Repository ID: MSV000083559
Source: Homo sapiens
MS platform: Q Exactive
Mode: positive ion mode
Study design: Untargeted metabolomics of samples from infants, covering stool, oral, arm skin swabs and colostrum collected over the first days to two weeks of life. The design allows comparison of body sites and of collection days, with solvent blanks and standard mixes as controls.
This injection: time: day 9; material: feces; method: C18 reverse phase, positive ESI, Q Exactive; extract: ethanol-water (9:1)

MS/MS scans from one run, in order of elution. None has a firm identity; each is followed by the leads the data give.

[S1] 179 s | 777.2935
241.134 (3), 243.113 (9, C14H15N2O2+), 271.144 (3), 285.123 (22, C16H17N2O3+), 286.126 (4), 299.138 (100, C17H19N2O3+), 300.142 (17), 301.153 (3), 303.133 (13, C16H19N2O4+), 475.170 (4)
Likely formula C39H44N4O13 ([M+H]+, ion C39H45N4O13+). Likely class: Tetrapyrroles and derivatives.

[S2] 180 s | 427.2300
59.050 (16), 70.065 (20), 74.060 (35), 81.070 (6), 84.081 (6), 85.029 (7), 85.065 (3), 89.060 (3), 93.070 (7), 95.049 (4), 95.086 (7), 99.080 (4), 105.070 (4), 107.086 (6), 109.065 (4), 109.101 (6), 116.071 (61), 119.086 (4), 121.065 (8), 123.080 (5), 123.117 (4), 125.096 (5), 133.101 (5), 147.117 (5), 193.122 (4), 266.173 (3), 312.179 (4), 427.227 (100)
By mass alone: 147.117 C11H15+, 133.101 C10H13+, 123.117 C9H15+, 119.086 C9H11+, 116.071 C5H10NO2+, 109.101 C8H13+, 107.086 C8H11+, 105.070 C8H9+, 95.086 C7H11+, 93.070 C7H9+, 89.060 C4H9O2+, 85.029 C4H5O2+, 84.081 C5H10N+, 81.070 C6H9+, 74.060 C3H8NO+, 70.065 C4H8N+, 59.050 C3H7O+.

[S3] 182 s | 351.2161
67.055 (4, C5H7+), 81.070 (5, C6H9+), 83.086 (4, C6H11+), 93.070 (5, C7H9+), 95.086 (7, C7H11+), 99.044 (6, C5H7O2+), 105.034 (7, C7H5O+), 105.070 (4, C8H9+), 107.086 (7, C8H11+), 109.065 (5, C7H9O+), 109.101 (4, C8H13+), 111.080 (4, C7H11O+), 113.060 (9, C6H9O2+), 119.085 (4, C9H11+), 121.065 (5, C8H9O+), 121.101 (5, C9H13+), 125.096 (4, C8H13O+), 142.047 (10), 149.060 (17, C9H9O2+), 149.096 (4, C10H13O+), 151.112 (4, C10H15O+), 155.070 (9, C8H11O3+ (C10H21NaO2 lost)), 173.081 (11, C8H13O4+ (C10H19NaO lost)), 217.107 (4, C10H17O5+ (C8H15Na lost)), 317.196 (7), 333.205 (6, C18H30NaO4+ (H2O lost)), 334.239 (4), 351.215 (100, precursor)
Likely formula C18H32O5 ([M+Na]+, ion C18H32NaO5+).

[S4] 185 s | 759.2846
184.073 (5), 253.134 (6, C16H17N2O+), 269.128 (4, C16H17N2O2+), 279.112 (11, C17H15N2O2+), 297.123 (100, C17H17N2O3+), 298.126 (18), 299.138 (14, C17H19N2O3+), 339.134 (13, C19H19N2O4+), 473.155 (7, C23H25N2O9+), 523.229 (5), 583.254 (21), 584.257 (7)
Likely formula C39H42N4O12 ([M+H]+, ion C39H43N4O12+). Likely class: Tetrapyrroles and derivatives.

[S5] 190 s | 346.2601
67.055 (16, C5H7+), 71.086 (15, C5H11+), 81.034 (16, C5H5O+), 81.070 (26, C6H9+), 83.086 (23, C6H11+), 93.070 (16, C7H9+), 95.049 (16, C6H7O+), 95.086 (21, C7H11+), 97.101 (18, C7H13+), 99.081 (14, C6H11O+), 107.085 (16, C8H11+), 109.101 (21, C8H13+), 121.101 (14, C9H13+), 123.080 (25, C8H11O+), 125.096 (22, C8H13O+), 139.112 (20, C9H15O+), 141.091 (22, C8H13O2+), 157.122 (26, C9H17O2+ (C9H19NO3 lost)), 163.112 (14, C11H15O+ (C7H21NO4 lost)), 173.117 (14, C9H17O3+ (C9H19NO2 lost)), 189.112 (17, C9H17O4+ (C9H19NO lost)), 193.122 (43), 211.133 (100), 212.136 (14), 275.200 (18, C18H27O2+ (H9NO3 lost)), 293.211 (76, C18H29O3+ (2 H2O + NH3 lost)), 294.214 (16), 311.221 (24, C18H31O4+ (H2O + NH3 lost))
Likely formula C18H32O5 ([M+NH4]+, ion C18H36NO5+).

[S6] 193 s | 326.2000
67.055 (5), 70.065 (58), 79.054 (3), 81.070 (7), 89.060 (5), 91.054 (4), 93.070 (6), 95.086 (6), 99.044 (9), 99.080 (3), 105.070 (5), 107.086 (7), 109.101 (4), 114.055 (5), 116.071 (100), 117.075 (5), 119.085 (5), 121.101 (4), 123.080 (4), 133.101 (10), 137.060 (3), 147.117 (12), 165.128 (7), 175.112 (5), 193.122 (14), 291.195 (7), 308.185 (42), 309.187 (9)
By mass alone: 147.117 C11H15+, 133.101 C10H13+, 116.071 C5H10NO2+, 114.055 C5H8NO2+, 107.086 C8H11+, 105.070 C8H9+, 95.086 C7H11+, 93.070 C7H9+, 89.060 C4H9O2+, 81.070 C6H9+, 70.065 C4H8N+, 67.055 C5H7+.

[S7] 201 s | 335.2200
57.070 (5, C4H9+), 67.055 (5, C5H7+), 69.070 (4, C5H9+), 81.070 (8, C6H9+), 82.073 (3), 83.086 (3, C6H11+), 85.065 (4, C5H9O+), 93.070 (5, C7H9+), 95.086 (8, C7H11+), 96.089 (3), 97.101 (3, C7H13+), 99.080 (3, C6H11O+), 107.086 (4, C8H11+), 109.101 (5, C8H13+), 111.081 (3, C7H11O+), 119.086 (3, C9H11+), 121.101 (4, C9H13+), 125.096 (4, C8H13O+), 133.101 (3, C10H13+), 135.117 (3, C10H15+), 137.096 (3, C9H13O+ (C9H19NaO3 lost)), 149.060 (3, C9H9O2+ (C9H23NaO2 lost)), 189.113 (3, C9H17O4+ (C9H15Na lost)), 273.188 (4), 280.235 (8), 301.201 (3), 317.209 (7, C18H30NaO3+ (H2O lost)), 335.219 (100, precursor)
Best ion formula, uncertain: C18H32NaO4+.

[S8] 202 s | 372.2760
67.055 (28, C5H7+), 71.049 (43, C4H7O+), 79.054 (20, C6H7+), 81.070 (39, C6H9+), 83.086 (15, C6H11+), 87.044 (36, C4H7O2+), 89.060 (16), 91.054 (26, C7H7+), 93.070 (35, C7H9+), 95.086 (39, C7H11+), 99.044 (100, C5H7O2+), 105.070 (29, C8H9+), 107.086 (27, C8H11+), 109.101 (26, C8H13+), 111.080 (21, C7H11O+), 115.039 (19, C5H7O3+), 117.055 (32, C5H9O3+), 117.070 (17, C9H9+), 119.086 (32, C9H11+), 121.101 (24, C9H13+), 131.085 (21, C10H11+), 133.101 (23, C10H13+), 135.117 (15, C10H15+), 139.075 (24, C8H11O2+), 147.117 (19, C11H15+), 149.060 (16, C9H9O2+), 189.164 (26, C14H21+ (C6H17NO5 lost)), 301.216 (23, C20H29O2+ (H9NO3 lost))
Likely formula C20H34O5 ([M+NH4]+, ion C20H38NO5+).
